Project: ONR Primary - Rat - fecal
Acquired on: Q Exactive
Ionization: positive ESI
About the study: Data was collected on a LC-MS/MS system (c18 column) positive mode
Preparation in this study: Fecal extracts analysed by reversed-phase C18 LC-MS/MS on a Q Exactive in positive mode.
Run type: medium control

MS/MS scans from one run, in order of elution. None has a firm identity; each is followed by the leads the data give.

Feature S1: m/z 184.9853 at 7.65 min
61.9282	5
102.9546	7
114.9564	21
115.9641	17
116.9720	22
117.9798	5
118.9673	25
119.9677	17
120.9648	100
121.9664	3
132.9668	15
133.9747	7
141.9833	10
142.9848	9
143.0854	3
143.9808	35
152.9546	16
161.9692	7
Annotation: Likely inorganic or metal-containing ion. Confidence 0.80.

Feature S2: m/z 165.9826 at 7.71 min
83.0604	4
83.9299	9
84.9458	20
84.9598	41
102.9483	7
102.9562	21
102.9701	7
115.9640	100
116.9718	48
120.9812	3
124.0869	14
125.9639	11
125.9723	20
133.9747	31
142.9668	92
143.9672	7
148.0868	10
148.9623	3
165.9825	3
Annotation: Likely inorganic or metal-containing ion. Confidence 0.80.

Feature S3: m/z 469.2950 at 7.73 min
67.0546	5	C5H7+
81.0701	5	C6H9+
93.0697	4	C7H9+
95.0856	15	C7H11+
109.1011	23	C8H13+
137.0959	7	C9H13O+
155.1063	7	C9H15O2+
187.1117	100	C13H15O+
188.1155	6
213.1274	5	C15H17O+
269.1894	10	C19H25O+
315.1950	36	C20H27O3+
316.2004	6
317.2104	6	C20H29O3+
469.2902	13	C29H41O5+ precursor
Annotation: Best ion formula, uncertain: C29H41O5+. Confidence 0.66.

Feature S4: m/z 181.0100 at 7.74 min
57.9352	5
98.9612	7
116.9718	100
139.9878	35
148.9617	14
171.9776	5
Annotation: Likely inorganic or metal-containing ion. Confidence 0.80.

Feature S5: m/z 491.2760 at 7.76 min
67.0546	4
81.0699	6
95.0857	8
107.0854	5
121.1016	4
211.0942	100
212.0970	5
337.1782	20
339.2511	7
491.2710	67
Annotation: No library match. Formula candidates: C29H40NaO5+ (93% of fragment height). Small ions: 95.0857 C7H11+, 81.0699 C6H9+.

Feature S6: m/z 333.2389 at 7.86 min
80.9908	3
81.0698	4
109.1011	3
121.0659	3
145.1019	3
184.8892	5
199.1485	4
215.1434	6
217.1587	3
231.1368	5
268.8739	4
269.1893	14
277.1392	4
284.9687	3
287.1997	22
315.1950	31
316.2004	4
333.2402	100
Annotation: The ion is C19H34NaO3+. This ion alone may not settle the call.

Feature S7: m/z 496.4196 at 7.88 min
51.9278	3
53.0394	3
57.0705	25	C4H9+
69.0704	5	C5H9+
71.0858	40	C5H11+
71.8964	4
81.0704	4	C6H9+
85.1014	16	C6H13+
89.0596	100
131.8235	5
133.0855	51
177.1122	8
233.9845	4
283.1742	7	C12H27O7+
479.3959	5
Annotation: Tentatively 3,6,9,12,15,18-Hexaoxadotriacontan-1-ol, CCCCCCCCCCCCCCOCCOCCOCCOCCOCCOCCO or a related isomer (C26H54O7, [M+NH4]+). Likely class: Organooxygen compounds. Confidence 0.58.
Possible structures for C26H54O7 [M+NH4]+ (probability): 3,6,9,12,15,18-Hexaoxadotriacontan-1-ol, CCCCCCCCCCCCCCOCCOCCOCCOCCOCCOCCO 58% | other 42%

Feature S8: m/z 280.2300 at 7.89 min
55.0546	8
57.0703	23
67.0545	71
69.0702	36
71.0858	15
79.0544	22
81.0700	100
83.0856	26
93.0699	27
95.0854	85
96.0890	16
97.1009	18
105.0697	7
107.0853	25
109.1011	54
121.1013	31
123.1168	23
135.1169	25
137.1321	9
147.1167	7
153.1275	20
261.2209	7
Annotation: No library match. No formula scored well. Small ions: 79.0544 C6H7+, 71.0858 C5H11+, 69.0702 C5H9+, 67.0545 C5H7+, 57.0703 C4H9+, 55.0546 C4H7+.

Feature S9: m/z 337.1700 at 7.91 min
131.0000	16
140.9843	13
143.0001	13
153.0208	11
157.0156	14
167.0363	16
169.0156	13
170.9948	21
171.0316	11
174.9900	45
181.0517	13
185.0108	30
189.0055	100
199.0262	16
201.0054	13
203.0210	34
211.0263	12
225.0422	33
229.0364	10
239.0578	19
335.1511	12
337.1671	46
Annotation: Reads as nickel adduct ion (NiC15H35O2S+). Confidence 0.66.

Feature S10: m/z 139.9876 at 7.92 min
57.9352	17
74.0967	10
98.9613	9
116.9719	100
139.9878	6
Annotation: Likely inorganic or metal-containing ion. Confidence 0.80.

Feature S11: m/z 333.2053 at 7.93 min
80.1062	5
149.0957	6	C10H13O+
184.8885	13
185.1311	8
199.1478	8	C15H19+
215.1438	9	C15H19O+
228.8783	8
251.1815	7
268.8740	6
269.1893	30	C19H25O+
277.1423	8
281.9901	8
286.8831	12
287.2005	34	C19H27O2+
315.1957	36	C20H27O3+
333.2047	100	C20H29O4+ precursor
Annotation: Likely formula C20H28O4 ([M+H]+, ion C20H29O4+). Likely class: Prenol lipids. Confidence 0.86.
Possible structures for C20H28O4 [M+H]+ (probability): Marrubiin, CC1CC2OC(=O)C3(C)CCCC(C)(C23)C1(O)CCc1ccoc1 29% | C=C1C(=O)C23CCC4C(C)(C(=O)O)CCCC4(C)C2CCC1(O)C3 4% | 7beta,18-Dihydroxykaurenolide, C=C1CC23CC1CCC2C1(C)CCCC2(CO)C(=O)OC(C21)C3O 3% | other 64%

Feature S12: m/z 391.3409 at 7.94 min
57.0704	22	C4H9+
69.0707	3
71.0858	33	C5H11+
83.0863	4	C6H11+
85.1011	22	C6H13+
89.0597	100
90.9773	4
97.9864	3
107.0711	5	C4H11O3+
128.8633	3
133.0859	30
156.1740	3
177.1130	4
195.1228	23	C8H19O5+
265.7274	4
305.9388	4
338.1171	4
Annotation: Tentatively 2-[2-[2-(2-tetradecoxyethoxy)ethoxy]ethoxy]ethanol, CCCCCCCCCCCCCCOCCOCCOCCOCCO or a related isomer (C22H46O5, [M+H]+). Likely class: Organooxygen compounds. Confidence 0.65.
Possible structures for C22H46O5 [M+H]+ (probability): 2-[2-[2-(2-tetradecoxyethoxy)ethoxy]ethoxy]ethanol, CCCCCCCCCCCCCCOCCOCCOCCOCCO 65% | other 35%

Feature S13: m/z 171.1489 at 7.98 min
55.0546	9	C4H7+
57.0703	4	C4H9+
72.0446	56	C3H6NO+
73.0287	5
83.0857	19	C6H11+
89.0709	95	C3H9N2O+
89.9398	4
97.1010	3
116.9718	36
130.9664	10
139.9877	8
148.9769	27
171.1492	100	C9H19N2O+ precursor
Annotation: [M+H]+ of C9H18N2O; best candidate, uncertain: 3-Cyclohexyl-1,1-dimethylurea, CN(C)C(=O)NC1CCCCC1. Confidence 0.57.
Possible structures for C9H18N2O [M+H]+ (probability): 3-Cyclohexyl-1,1-dimethylurea, CN(C)C(=O)NC1CCCCC1 57% | other 43%

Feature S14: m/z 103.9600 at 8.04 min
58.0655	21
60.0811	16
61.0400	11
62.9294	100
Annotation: Likely inorganic or metal-containing ion. A better scan would help confirm this. Confidence 0.78.

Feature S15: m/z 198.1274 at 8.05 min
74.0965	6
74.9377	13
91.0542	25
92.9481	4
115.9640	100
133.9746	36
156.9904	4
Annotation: The ion is C14H16N+. Much of the strong signal is not assigned to this ion.

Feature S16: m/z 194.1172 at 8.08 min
58.0656	19	C3H8N+
71.9405	5
111.9682	2
112.9667	17
130.9672	2
130.9771	6
135.0439	62	C8H7O2+
136.0474	2
148.9772	2
194.1175	100	C11H16NO2+ precursor
Annotation: Likely formula C11H16NO2 ([M]+, ion C11H16NO2+). Confidence 0.73.
Possible structures for C11H16NO2 [M]+ (probability): (4-carboxyphenyl)methyl-trimethylazanium, C[N+](C)(C)Cc1ccc(C(=O)O)cc1 53% | other 47%

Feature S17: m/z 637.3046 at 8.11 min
57.0704	72	C4H9+
83.0492	44	C5H7O+
91.0545	7	C7H7+
133.1010	5	C10H13+
141.0701	7	C11H9+
147.1167	74	C11H15+
161.1336	5
163.0140	4
175.0151	7	C6H8O4P+
200.0067	4
215.7781	4
227.0477	6
239.0471	15	C11H12O4P+
337.0236	100	C11H15O8P2+
338.0275	7
393.0872	49	C15H23O8P2+
394.0909	4
469.1189	8	C21H27O8P2+
525.1805	54	C25H35O8P2+
581.2422	73	C29H43O8P2+
582.2462	8
637.3057	14	C33H51O8P2+ precursor
Annotation: Best ion formula, uncertain: C33H51O8P2+. Confidence 0.66.
Possible structures for C33H50O8P2 [M+H]+ (probability): CC(C)(C)c1ccc(OP2(=O)OCC3(CO2)COP(=O)(Oc2ccc(C(C)(C)C)cc2C(C)(C)C)OC3)c(C(C)(C)C)c1 49% | other 51%

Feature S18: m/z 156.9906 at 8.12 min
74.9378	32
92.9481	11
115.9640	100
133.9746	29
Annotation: Likely inorganic or metal-containing ion. Confidence 0.80.

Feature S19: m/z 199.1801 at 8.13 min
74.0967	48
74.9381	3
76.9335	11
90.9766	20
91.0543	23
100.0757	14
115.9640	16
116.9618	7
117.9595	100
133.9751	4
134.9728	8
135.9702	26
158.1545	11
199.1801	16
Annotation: Likely formula C11H22N2O ([M+H]+, ion C11H23N2O+). Much of the strong signal is not assigned to this ion.

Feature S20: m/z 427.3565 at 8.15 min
58.0105	5
61.9488	5
67.9413	5
81.0702	9	C6H9+
95.0859	13	C7H11+
97.0922	6
111.9907	6
159.9462	6
187.1120	100	C13H15O+
218.0697	7
427.3573	27	C29H47O2+ precursor
Annotation: Best ion formula, uncertain: C29H47O2+. Confidence 0.84.
Possible structures for C29H46O2 [M+H]+ (probability): CCC(CCC(C)C1CCC2C3=CC(=O)C4(O)CC=CCC4(C)C3CCC21C)C(C)C 20% | CCC(CCC(C)C1CCC2C3=C(CCC21C)C1(C)CCC(O)CC1=CC3=O)C(C)C 7% | CC(C)CCCC(C)C1CCC2C3C(O)C=C4C5(CC5)C(=O)CCC4(C)C3CCC12C 7% | other 66%

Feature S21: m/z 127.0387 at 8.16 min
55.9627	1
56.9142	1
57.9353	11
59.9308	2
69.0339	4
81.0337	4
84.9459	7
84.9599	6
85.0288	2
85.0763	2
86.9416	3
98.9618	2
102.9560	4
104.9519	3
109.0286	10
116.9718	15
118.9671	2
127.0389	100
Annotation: The ion is C6H7O3+.

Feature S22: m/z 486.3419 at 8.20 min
84.0445	19	C4H6NO+
93.0701	5	C7H9+
95.0853	3
97.1014	4
107.0855	4	C8H11+
121.1015	3
264.2681	100	C18H34N+
265.2503	19
265.2760	4
282.2788	14	C18H36NO+
306.2781	25	C20H36NO+
307.8055	3
324.2898	15	C20H38NO2+
351.2127	4
366.3003	13	C22H40NO3+
384.3128	11
426.3217	41	C24H44NO5+
427.3284	3
461.9811	3
Annotation: Tentatively [(2S,3S,4R)-2-acetamido-3,4-diacetyloxyoctadecyl] acetate, CCCCCCCCCCCCCCC(OC(C)=O)C(OC(C)=O)C(COC(C)=O)NC(C)=O or a related isomer (C26H47NO7, [M+H]+). Likely class: Carboxylic acids and derivatives. Confidence 0.51.
Possible structures for C26H47NO7 [M+H]+ (probability): [(2S,3S,4R)-2-acetamido-3,4-diacetyloxyoctadecyl] acetate, CCCCCCCCCCCCCCC(OC(C)=O)C(OC(C)=O)C(COC(C)=O)NC(C)=O 32% | CC(=O)NC(COC(C)=O)C(OC(C)=O)C(CCCCCCCCCCCC(C)C)OC(C)=O (in silico) 6% | other 62%
